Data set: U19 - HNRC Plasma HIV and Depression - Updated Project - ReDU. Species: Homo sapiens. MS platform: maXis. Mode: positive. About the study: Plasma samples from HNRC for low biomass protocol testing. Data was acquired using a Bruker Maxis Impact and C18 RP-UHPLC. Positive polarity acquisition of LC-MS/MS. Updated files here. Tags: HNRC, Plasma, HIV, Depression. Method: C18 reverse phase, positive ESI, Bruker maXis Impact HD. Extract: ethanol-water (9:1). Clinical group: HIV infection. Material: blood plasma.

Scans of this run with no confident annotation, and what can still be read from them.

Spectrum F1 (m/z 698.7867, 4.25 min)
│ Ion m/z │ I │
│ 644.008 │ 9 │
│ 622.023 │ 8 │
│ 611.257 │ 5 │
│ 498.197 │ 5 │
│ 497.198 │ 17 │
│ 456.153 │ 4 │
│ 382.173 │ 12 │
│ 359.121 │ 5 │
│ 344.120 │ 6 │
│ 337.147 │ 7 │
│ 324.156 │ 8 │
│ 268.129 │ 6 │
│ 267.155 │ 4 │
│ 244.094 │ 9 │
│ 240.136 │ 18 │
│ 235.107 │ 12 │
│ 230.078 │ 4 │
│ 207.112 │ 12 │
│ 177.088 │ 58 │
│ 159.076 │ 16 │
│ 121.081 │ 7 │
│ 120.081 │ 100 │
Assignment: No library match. No formula scored well. Fragments with one fitting formula: 159.076 C6H11N2O3+, 120.081 C8H10N+. Commonly read as 120.081 (phenylalanine immonium), though other structures fit.

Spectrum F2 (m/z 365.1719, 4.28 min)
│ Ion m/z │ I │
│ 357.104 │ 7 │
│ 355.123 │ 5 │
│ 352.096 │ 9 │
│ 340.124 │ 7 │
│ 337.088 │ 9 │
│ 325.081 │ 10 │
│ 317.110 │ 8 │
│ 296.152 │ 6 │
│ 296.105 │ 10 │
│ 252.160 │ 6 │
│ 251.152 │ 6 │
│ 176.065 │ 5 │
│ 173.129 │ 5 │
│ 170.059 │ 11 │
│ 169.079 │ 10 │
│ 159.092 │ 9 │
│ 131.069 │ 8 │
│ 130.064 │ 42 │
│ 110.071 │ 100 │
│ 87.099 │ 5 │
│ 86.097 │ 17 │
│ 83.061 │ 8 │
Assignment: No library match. No formula scored well. Fragments with one fitting formula: 159.092 C10H11N2+, 130.064 C9H8N+, 110.071 C5H8N3+, 86.097 C5H12N+, 83.061 C4H7N2+. Commonly read as 130.064 (indole methylene), 110.071 (histidine immonium), 86.097 (leucine or isoleucine immonium), though other structures fit.

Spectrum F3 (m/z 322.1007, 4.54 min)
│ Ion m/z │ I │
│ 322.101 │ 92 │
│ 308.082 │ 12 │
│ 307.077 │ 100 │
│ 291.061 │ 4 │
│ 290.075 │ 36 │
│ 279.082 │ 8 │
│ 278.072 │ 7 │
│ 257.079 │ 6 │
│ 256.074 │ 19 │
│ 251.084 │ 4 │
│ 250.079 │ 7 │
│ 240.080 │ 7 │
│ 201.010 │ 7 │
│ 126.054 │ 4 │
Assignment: Fragments: 290.075 C14H10F2N3O2+, 251.084 C12H12FN2O3+. Ion C15H14F2N3O3+, likely [M+H]+ of C15H13F2N3O3; structure open.

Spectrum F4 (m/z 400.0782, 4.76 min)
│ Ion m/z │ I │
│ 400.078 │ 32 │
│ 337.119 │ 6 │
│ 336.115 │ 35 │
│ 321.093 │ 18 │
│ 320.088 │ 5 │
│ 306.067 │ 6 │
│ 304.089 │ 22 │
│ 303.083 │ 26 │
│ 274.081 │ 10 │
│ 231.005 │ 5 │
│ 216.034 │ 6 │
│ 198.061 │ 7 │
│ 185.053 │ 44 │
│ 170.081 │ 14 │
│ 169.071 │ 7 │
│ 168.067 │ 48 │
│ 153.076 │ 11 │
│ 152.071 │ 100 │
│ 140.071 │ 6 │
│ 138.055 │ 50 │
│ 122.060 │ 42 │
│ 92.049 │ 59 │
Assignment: Peaks explained: 185.053 C8H7F2N2O+, 168.067 C5H11FNO4+, 122.060 C7H8NO+, 92.049 C6H6N+. [M+H]+ of C16H15F2N3O5S, probably COc1ccnc(CS(=O)(=O)c2nc3ccc(OC(F)F)cc3[nH]2)c1OC. Likely class: Benzimidazoles.
Possible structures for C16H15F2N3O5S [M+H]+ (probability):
- COc1ccnc(CS(=O)(=O)c2nc3ccc(OC(F)F)cc3[nH]2)c1OC 80%
- something else 20%

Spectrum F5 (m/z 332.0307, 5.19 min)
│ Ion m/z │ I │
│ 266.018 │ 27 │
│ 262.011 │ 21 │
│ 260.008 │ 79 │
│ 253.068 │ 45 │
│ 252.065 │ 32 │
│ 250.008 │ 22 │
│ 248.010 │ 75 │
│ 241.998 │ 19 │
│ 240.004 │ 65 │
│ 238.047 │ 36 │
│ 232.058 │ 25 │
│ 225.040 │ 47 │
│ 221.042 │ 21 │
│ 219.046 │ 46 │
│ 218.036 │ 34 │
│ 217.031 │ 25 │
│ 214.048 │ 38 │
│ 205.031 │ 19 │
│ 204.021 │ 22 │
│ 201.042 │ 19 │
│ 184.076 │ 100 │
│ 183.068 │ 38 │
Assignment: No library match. Ranked ion formulas (unconfirmed): C12H15ClN3O2S2+ (score 0.09, explains 95%). Precursor loses HPO3 to 252.065.

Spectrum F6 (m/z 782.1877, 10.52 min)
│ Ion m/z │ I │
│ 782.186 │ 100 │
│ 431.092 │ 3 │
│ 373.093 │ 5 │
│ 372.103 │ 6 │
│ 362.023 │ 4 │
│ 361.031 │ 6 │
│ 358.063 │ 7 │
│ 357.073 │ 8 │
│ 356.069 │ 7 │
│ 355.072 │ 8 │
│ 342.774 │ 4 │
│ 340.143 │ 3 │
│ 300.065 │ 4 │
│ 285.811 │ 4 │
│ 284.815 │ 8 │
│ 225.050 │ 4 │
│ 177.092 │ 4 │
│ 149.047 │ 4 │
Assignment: Fragments: 355.072 C21H11N2O4+, 340.143 C13H26NO7S+. Tentatively Fast green FCF, CCN(Cc1cccc(S(=O)(=O)O)c1)c1ccc(C(=C2C=CC(=[N+](CC)Cc3cccc(S(=O)(=O)O)c3)C=C2)c2ccc(O)cc2S(=O)(=O)[O-])cc1 (C37H36N2O10S3, [M+NH4]+).
